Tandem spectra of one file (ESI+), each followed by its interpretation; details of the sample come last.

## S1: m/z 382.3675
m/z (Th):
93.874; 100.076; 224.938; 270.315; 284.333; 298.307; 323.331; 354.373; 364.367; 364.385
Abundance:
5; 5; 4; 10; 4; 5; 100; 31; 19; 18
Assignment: C24H48NO2+; most likely C24H47NO2 as [M+H]+. No structure assigned. Confidence 0.89. Eluted at 36.5 min.
Assigned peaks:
354.373 C23H48NO+ (CO lost)
323.331 C22H43O+ (C2H5NO lost)
270.315 C18H40N+
100.076 C5H10NO+

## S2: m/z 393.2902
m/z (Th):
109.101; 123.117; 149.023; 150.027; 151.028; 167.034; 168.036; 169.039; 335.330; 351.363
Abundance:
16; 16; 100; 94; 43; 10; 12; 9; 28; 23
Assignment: Fragments with one fitting formula: 123.117 C9H15+, 109.101 C8H13+. No formula scored well. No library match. Eluted at 31.5 min.

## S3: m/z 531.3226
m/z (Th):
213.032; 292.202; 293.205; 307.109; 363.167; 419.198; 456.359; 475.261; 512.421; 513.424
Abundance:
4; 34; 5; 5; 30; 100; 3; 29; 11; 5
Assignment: Ion formula probably C31H48O5P+. Confidence 0.62. Eluted at 31.8 min.
Assigned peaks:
475.261 C27H40O5P+ (C4H8 lost)
419.198 C23H32O5P+
307.109 C16H20O4P+

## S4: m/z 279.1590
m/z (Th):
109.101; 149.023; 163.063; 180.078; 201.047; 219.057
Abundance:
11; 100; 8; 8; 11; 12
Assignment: C16H23O4+; most likely C16H22O4 as [M+H]+. No structure assigned. Class: Benzene and substituted derivatives. Confidence 0.97. Eluted at 37.2 min.
Assigned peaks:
149.023 C8H5O3+
109.101 C8H13+
Possible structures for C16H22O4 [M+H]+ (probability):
Dibutyl phthalate, CCCCOC(=O)c1ccccc1C(=O)OCCCC 0.30
Diisobutyl phthalate, CC(C)COC(=O)c1ccccc1C(=O)OCC(C)C 0.06
something else 0.64

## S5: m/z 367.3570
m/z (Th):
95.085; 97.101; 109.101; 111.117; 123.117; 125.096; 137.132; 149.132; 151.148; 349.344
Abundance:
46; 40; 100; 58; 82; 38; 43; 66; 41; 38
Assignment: A weak lead: FA 24:1, C24H46O2, [M+H]+. This scan alone may not settle the call. Confidence 0.52. Eluted at 34.9 min.
Assigned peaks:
151.148 C11H19+
149.132 C11H17+
137.132 C10H17+
125.096 C8H13O+
123.117 C9H15+
111.117 C8H15+
109.101 C8H13+
97.101 C7H13+
95.085 C7H11+

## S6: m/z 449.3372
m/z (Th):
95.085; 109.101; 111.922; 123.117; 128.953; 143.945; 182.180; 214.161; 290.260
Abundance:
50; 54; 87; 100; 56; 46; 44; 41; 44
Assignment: Ion formula probably C26H45N2O4+. Eluted at 36.7 min.

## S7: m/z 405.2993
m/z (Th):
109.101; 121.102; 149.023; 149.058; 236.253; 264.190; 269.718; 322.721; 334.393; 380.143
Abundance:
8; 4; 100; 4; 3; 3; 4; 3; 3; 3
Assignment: Fragments with one fitting formula: 109.101 C8H13+. Formula candidates: C25H41O4+ (score 0.27, explains 39%). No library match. Eluted at 34.3 min.

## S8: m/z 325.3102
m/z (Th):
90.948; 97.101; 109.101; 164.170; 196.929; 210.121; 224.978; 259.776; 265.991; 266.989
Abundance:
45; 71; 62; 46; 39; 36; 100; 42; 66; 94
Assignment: The ion is C21H41O2+. This scan alone may not settle the call. Eluted at 30.5 min.

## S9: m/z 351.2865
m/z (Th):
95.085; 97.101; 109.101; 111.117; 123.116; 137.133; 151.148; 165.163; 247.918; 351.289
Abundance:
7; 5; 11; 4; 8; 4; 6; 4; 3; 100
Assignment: Fragments with one fitting formula: 151.148 C11H19+, 137.133 C10H17+, 123.116 C9H15+, 111.117 C8H15+, 109.101 C8H13+, 97.101 C7H13+, 95.085 C7H11+. No formula scored well. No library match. Eluted at 31.4 min.

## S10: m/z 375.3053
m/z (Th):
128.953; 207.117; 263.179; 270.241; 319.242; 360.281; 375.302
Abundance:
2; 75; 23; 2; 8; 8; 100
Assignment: Precursor loses C4H8 to 319.242. Formula candidates: C28H39+ (score 0.69, explains 70%). If C28H39+: fragment formulas: 319.242 C24H31+, 263.179 C20H23+, 207.117 C16H15+. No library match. Eluted at 34.7 min.

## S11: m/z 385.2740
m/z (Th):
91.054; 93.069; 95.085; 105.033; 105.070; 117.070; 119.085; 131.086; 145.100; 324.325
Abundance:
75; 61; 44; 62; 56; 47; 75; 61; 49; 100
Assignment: Ion formula probably C25H37O3+. Confidence 0.77. Eluted at 33.4 min.
Assigned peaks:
145.100 C11H13+
131.086 C10H11+
119.085 C9H11+
117.070 C9H9+
105.070 C8H9+
105.033 C7H5O+
95.085 C7H11+
93.069 C7H9+
91.054 C7H7+

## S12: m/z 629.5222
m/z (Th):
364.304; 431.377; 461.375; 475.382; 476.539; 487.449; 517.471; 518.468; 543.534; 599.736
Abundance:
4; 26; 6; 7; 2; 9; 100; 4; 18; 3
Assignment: Likely inorganic or metal-containing ion. This scan alone may not settle the call. Confidence 0.78. Eluted at 34.0 min.

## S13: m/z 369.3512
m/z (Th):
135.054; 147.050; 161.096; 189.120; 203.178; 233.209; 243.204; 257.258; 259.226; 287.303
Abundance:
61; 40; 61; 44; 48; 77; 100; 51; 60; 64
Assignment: The ion is C27H45+. This scan alone may not settle the call. Some main peaks are unassigned, so the spectrum may be mixed. Eluted at 33.9 min.

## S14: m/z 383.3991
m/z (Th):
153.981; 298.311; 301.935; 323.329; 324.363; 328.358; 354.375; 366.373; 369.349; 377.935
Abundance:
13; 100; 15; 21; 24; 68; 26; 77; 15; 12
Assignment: C24H51N2O+; most likely C24H50N2O as [M+H]+. No structure assigned. Confidence 0.75. Eluted at 36.8 min.
Assigned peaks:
366.373 C24H48NO+ (NH3 lost)
328.358 C21H46NO+ (C3H5N lost)
324.363 C22H46N+ (C2H5NO lost)
298.311 C19H40NO+ (C5H11N lost)
Possible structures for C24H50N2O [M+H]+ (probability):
CCCCCCCCCCCCCCCCCCNCCCCNC(C)=O 0.11
CCCCCCCCCCCCCCCCCCC(=O)NCCCCCN (in silico) 0.07
N-(2-aminoethyl)docosanamide, CCCCCCCCCCCCCCCCCCCCCC(=O)NCCN 0.04
something else 0.78

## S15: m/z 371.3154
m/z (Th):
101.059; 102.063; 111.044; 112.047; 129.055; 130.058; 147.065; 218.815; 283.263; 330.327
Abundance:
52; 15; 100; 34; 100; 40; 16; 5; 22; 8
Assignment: [M+H]+ of C22H42O4; best candidate, uncertain: Di(2-ethylhexyl) adipate, CCCCC(CC)COC(=O)CCCCC(=O)OCC(CC)CCCC. Confidence 0.61. Eluted at 32.5 min.
Assigned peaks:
283.263 C18H35O2+ (C4H8O2 lost)
147.065 C6H11O4+
129.055 C6H9O3+
111.044 C6H7O2+
101.059 C5H9O2+
Possible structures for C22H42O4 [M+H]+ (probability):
Di(2-ethylhexyl) adipate, CCCCC(CC)COC(=O)CCCCC(=O)OCC(CC)CCCC 0.61
Dioctyl adipate, CCCCCCCCOC(=O)CCCCC(=O)OCCCCCCCC 0.08
something else 0.31

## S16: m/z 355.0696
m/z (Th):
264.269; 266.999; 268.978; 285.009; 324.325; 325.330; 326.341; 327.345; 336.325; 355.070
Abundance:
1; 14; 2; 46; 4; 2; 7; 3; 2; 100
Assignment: Likely siloxane background ion. Confidence 0.95. Eluted at 33.5 min.

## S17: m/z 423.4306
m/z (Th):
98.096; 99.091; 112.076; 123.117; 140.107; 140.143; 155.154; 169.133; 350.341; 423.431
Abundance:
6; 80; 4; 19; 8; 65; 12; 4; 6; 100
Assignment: Tentatively N-(2,2,6,6-tetramethylpiperidin-4-yl)octadecanamide, CCCCCCCCCCCCCCCCCC(=O)NC1CC(C)(C)NC(C)(C)C1 or a related isomer (C27H54N2O, [M+H]+). Confidence 0.65. Eluted at 34.4 min.
Assigned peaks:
423.431 precursor
350.341 C23H44NO+ (C4H11N lost)
169.133 C9H17N2O+
155.154 C9H19N2+
140.143 C9H18N+
140.107 C8H14NO+
123.117 C9H15+
112.076 C6H10NO+
99.091 C5H11N2+
98.096 C6H12N+
Possible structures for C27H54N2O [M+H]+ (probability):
N-(2,2,6,6-tetramethylpiperidin-4-yl)octadecanamide, CCCCCCCCCCCCCCCCCC(=O)NC1CC(C)(C)NC(C)(C)C1 0.65
something else 0.35

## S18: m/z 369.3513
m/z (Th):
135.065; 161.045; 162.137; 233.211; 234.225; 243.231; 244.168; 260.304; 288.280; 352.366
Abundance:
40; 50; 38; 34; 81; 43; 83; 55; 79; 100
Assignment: The ion is C27H45+. This scan alone may not settle the call. Some main peaks are unassigned, so the spectrum may be mixed. Eluted at 33.8 min.

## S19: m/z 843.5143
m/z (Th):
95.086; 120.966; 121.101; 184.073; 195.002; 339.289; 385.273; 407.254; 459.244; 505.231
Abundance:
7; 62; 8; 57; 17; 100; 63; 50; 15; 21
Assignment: Fragments with one fitting formula: 121.101 C9H13+, 95.086 C7H11+. No formula scored well. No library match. Eluted at 39.0 min.

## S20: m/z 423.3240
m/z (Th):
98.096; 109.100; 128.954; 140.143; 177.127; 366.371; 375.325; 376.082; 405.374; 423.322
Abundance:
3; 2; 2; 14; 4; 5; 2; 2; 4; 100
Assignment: Fragments with one fitting formula: 140.143 C9H18N+, 98.096 C6H12N+. No formula scored well. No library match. Eluted at 30.7 min.

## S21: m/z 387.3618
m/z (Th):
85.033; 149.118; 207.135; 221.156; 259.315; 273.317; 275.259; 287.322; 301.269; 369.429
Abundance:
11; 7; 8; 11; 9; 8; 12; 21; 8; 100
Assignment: The ion is C27H47O+. This scan alone may not settle the call. Some main peaks are unassigned, so the spectrum may be mixed. Eluted at 34.5 min.

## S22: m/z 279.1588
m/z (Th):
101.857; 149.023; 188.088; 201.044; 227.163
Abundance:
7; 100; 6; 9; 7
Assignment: C16H23O4+; most likely C16H22O4 as [M+H]+. No structure assigned. Class: Benzene and substituted derivatives. Confidence 0.80. Eluted at 36.2 min.
Assigned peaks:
149.023 C8H5O3+
Possible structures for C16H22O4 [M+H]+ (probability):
Diisobutyl phthalate, CC(C)COC(=O)c1ccccc1C(=O)OCC(C)C 0.30
Dibutyl phthalate, CCCCOC(=O)c1ccccc1C(=O)OCCCC 0.07
Octyl hydrogen phthalate, CCCCCCCCOC(=O)c1ccccc1C(=O)O 0.07
something else 0.56

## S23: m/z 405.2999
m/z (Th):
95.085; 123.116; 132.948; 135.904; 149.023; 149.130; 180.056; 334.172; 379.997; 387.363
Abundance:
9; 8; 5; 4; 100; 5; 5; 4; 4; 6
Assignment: Ion formula probably C25H41O4+. Class: Benzene and substituted derivatives. Confidence 0.69. Eluted at 35.3 min.
Assigned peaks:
149.023 C8H5O3+
123.116 C9H15+
95.085 C7H11+

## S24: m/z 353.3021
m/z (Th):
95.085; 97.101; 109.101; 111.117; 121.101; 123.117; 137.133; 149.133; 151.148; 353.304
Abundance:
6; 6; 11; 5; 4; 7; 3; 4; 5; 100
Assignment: Ion formula probably C22H41O3+. Confidence 0.80. Eluted at 31.6 min.
Assigned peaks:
353.304 precursor
151.148 C11H19+
149.133 C11H17+
137.133 C10H17+
123.117 C9H15+
121.101 C9H13+
111.117 C8H15+
109.101 C8H13+
97.101 C7H13+
95.085 C7H11+

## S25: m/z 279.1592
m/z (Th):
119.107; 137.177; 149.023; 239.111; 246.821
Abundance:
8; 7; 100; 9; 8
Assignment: C16H23O4+; most likely C16H22O4 as [M+H]+. No structure assigned. Class: Benzene and substituted derivatives. Confidence 0.82. Eluted at 32.8 min.
Assigned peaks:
149.023 C8H5O3+
119.107 C6H15O2+
Possible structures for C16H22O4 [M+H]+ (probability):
Dibutyl phthalate, CCCCOC(=O)c1ccccc1C(=O)OCCCC 0.30
Diisobutyl phthalate, CC(C)COC(=O)c1ccccc1C(=O)OCC(C)C 0.06
Octyl hydrogen phthalate, CCCCCCCCOC(=O)c1ccccc1C(=O)O 0.06
something else 0.58

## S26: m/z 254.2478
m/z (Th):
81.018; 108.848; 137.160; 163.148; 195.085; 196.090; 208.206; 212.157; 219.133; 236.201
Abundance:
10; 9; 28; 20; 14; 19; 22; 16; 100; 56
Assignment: The ion is C16H32NO+. This scan alone may not settle the call. Some main peaks are unassigned, so the spectrum may be mixed. Eluted at 37.1 min.

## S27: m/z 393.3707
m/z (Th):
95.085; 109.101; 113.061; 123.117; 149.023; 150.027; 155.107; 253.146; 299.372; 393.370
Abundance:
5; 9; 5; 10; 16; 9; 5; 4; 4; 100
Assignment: Fragments with one fitting formula: 155.107 C9H15O2+, 123.117 C9H15+, 109.101 C8H13+, 95.085 C7H11+. No formula scored well. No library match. Eluted at 39.1 min.

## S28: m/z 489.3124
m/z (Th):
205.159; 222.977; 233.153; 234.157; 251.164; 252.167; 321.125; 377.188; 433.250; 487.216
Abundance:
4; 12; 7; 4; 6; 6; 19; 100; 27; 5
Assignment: C29H46O4P+; most likely C29H45O4P as [M+H]+. No structure assigned. Confidence 0.88. Eluted at 31.0 min.
Assigned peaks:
433.250 C25H38O4P+ (C4H8 lost)
377.188 C21H30O4P+
321.125 C17H22O4P+
205.159 C14H21O+
Possible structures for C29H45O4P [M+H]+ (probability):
bis(2,4-ditert-butylphenyl) methyl phosphate, COP(=O)(Oc1ccc(C(C)(C)C)cc1C(C)(C)C)Oc1ccc(C(C)(C)C)cc1C(C)(C)C 0.30
something else 0.70

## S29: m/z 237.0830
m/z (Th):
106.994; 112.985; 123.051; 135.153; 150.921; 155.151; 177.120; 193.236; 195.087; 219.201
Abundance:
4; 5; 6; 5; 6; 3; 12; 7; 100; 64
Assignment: Reads as calcium adduct ion (CaC8H21O3S+). This scan alone may not settle the call. Confidence 0.91. Eluted at 32.2 min.

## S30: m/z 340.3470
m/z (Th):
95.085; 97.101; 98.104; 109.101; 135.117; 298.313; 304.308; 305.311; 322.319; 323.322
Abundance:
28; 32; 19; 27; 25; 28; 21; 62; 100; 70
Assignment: Precursor loses NH3 to 323.322, H2O + NH3 to 305.311. Fragments with one fitting formula: 135.117 C10H15+, 109.101 C8H13+, 97.101 C7H13+, 95.085 C7H11+. No formula scored well. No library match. Eluted at 37.2 min.

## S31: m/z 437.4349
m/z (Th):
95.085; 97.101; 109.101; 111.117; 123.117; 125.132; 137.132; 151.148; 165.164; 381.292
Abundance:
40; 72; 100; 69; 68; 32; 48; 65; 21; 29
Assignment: C29H57O2+; most likely C29H56O2 as [M+H]+. No structure assigned. Confidence 0.86. Eluted at 38.8 min.
Assigned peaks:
165.164 C12H21+
151.148 C11H19+
137.132 C10H17+
125.132 C9H17+
123.117 C9H15+
111.117 C8H15+
109.101 C8H13+
97.101 C7H13+
95.085 C7H11+

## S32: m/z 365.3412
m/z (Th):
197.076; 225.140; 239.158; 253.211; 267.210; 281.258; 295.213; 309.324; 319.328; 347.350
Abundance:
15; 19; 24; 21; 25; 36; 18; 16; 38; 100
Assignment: The ion is C24H45O2+. This scan alone may not settle the call. Some main peaks are unassigned, so the spectrum may be mixed. Eluted at 35.9 min.

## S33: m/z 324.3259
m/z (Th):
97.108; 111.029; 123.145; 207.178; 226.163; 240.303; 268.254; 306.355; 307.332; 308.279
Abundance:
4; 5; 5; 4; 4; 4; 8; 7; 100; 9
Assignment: The ion is C21H42NO+. This scan alone may not settle the call. Some main peaks are unassigned, so the spectrum may be mixed. Eluted at 32.9 min.

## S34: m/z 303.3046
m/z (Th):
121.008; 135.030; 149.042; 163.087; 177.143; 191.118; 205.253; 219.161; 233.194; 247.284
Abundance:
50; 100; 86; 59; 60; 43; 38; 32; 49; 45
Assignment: The ion is C22H39+. This scan alone may not settle the call. Some main peaks are unassigned, so the spectrum may be mixed. Eluted at 36.7 min.

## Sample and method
Source: Homo sapiens
MS platform: LTQ Orbitrap Velos
This injection: treatment: mock infection (no virus); material: primary lung fibroblasts; method: lipidomics LC-MS/MS, positive mode, HSS T3, LTQ Orbitrap Velos; time: 24 h
Data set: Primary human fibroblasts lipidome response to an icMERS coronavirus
